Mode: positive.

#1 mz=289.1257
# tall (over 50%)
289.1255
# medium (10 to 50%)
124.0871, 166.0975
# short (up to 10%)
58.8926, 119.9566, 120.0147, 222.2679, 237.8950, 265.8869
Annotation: Fragments with one fitting formula: 166.0975 C8H12N3O+, 124.0871 C6H10N3+. No formula scored well. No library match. Retention time: 9.5 min.

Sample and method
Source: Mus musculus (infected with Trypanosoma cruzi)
MS platform: Q Exactive
Preparation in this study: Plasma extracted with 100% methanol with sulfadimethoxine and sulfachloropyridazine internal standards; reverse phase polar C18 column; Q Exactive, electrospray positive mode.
This injection: health: acute Chagas disease; latitude and longitude as deposited: 35.19 N, 97.44 W; extract: methanol (100%); material: blood plasma; method: polar C18, positive mode, Q Exactive; treatment: carnitine
Study: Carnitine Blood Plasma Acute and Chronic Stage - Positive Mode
